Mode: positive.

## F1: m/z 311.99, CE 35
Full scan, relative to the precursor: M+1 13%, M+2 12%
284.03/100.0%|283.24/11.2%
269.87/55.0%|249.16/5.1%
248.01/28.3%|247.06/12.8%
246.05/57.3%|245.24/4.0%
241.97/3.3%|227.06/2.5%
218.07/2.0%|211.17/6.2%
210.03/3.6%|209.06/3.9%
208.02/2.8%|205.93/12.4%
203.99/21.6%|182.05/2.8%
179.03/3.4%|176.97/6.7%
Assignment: Likely inorganic or metal-containing ion. This scan alone may not settle the call. Confidence 0.78. tR 0.3 min.

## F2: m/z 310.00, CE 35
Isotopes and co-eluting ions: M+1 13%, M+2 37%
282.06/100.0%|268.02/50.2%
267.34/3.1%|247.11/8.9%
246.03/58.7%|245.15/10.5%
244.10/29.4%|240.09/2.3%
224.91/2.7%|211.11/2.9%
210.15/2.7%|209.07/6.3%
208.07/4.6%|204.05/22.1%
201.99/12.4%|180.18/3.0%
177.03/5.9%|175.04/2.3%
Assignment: Likely inorganic or metal-containing ion. This scan alone may not settle the call. Confidence 0.78. tR 0.4 min.

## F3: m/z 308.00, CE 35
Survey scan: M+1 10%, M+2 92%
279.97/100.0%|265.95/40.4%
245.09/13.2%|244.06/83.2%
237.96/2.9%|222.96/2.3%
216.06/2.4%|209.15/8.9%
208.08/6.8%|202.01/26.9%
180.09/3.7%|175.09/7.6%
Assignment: Likely inorganic or metal-containing ion. This scan alone may not settle the call. Confidence 0.78. tR 0.3 min.

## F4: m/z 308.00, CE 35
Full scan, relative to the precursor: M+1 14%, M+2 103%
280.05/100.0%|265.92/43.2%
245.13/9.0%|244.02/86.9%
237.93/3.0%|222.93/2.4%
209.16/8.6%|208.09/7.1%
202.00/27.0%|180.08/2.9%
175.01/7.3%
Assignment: Likely inorganic or metal-containing ion. This scan alone may not settle the call. Confidence 0.78. tR 0.3 min.

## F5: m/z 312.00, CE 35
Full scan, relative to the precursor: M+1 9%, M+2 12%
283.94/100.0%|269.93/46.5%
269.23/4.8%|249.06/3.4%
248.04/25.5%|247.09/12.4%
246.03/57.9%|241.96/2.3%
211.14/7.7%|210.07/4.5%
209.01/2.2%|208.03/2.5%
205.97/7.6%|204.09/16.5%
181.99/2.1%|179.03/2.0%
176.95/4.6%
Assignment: Likely inorganic or metal-containing ion. This scan alone may not settle the call. Confidence 0.78. tR 0.4 min.

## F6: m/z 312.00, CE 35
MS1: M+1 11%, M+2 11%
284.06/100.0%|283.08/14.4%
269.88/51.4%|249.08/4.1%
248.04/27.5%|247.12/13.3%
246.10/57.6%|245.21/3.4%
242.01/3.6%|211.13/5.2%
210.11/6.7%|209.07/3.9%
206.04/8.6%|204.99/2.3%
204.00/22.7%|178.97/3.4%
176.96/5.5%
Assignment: Likely inorganic or metal-containing ion. This scan alone may not settle the call. Confidence 0.78. tR 0.4 min.

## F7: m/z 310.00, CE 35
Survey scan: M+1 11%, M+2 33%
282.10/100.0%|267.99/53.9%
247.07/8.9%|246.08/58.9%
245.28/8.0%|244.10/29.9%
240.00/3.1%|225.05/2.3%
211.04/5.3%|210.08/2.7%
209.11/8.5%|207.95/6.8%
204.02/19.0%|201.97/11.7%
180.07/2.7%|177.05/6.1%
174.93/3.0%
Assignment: Likely inorganic or metal-containing ion. This scan alone may not settle the call. Confidence 0.78. tR 0.5 min.

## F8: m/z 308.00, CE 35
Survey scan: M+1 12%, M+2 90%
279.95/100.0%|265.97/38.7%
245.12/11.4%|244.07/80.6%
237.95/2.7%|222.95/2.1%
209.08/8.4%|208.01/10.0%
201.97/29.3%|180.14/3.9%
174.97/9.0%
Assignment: Likely inorganic or metal-containing ion. This scan alone may not settle the call. Confidence 0.78. tR 0.4 min.

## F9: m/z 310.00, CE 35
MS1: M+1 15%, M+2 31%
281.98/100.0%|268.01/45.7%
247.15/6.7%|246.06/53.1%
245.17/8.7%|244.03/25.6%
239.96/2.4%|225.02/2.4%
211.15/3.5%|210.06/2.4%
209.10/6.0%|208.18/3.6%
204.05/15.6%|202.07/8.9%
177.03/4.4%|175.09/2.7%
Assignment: Likely inorganic or metal-containing ion. This scan alone may not settle the call. Confidence 0.78. tR 0.4 min.

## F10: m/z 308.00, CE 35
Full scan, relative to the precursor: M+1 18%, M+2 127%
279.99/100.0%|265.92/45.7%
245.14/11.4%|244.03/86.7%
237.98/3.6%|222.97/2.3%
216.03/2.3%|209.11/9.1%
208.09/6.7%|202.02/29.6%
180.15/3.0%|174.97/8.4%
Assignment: Likely inorganic or metal-containing ion. This scan alone may not settle the call. Confidence 0.78. tR 0.4 min.

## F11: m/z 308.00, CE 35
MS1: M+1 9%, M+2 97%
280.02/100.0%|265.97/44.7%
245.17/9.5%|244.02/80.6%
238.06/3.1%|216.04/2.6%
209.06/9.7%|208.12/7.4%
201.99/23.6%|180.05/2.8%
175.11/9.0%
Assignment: Likely inorganic or metal-containing ion. This scan alone may not settle the call. Confidence 0.78. tR 0.5 min.

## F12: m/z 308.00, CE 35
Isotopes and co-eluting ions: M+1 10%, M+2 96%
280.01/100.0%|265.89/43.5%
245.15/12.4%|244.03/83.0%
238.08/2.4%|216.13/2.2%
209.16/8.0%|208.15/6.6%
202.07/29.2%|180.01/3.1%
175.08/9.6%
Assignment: Likely inorganic or metal-containing ion. This scan alone may not settle the call. Confidence 0.78. tR 0.3 min.

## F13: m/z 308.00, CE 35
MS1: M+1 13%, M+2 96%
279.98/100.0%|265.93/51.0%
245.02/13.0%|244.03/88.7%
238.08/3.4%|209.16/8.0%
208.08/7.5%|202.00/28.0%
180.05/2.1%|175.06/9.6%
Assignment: Likely inorganic or metal-containing ion. This scan alone may not settle the call. Confidence 0.78. tR 0.4 min.

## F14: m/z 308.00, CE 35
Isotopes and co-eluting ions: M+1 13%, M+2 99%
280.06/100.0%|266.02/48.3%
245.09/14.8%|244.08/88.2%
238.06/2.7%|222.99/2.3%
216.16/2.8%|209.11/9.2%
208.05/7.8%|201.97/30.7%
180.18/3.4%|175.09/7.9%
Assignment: Likely inorganic or metal-containing ion. This scan alone may not settle the call. Confidence 0.78. tR 0.4 min.

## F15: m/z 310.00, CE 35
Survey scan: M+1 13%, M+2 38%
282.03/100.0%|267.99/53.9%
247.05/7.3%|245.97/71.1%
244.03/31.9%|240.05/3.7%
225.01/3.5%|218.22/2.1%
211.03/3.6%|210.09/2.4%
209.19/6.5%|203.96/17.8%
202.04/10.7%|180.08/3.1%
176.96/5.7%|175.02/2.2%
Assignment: Likely inorganic or metal-containing ion. This scan alone may not settle the call. Confidence 0.78. tR 0.4 min.

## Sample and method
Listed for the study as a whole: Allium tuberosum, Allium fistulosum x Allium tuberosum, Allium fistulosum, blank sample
Acquired on: LTQ-FT (Thermo Fisher Scientific)
This injection: tissue: leaf; cultivar: Nakamidori; organism: Allium fistulosum x Allium tuberosum
Dataset: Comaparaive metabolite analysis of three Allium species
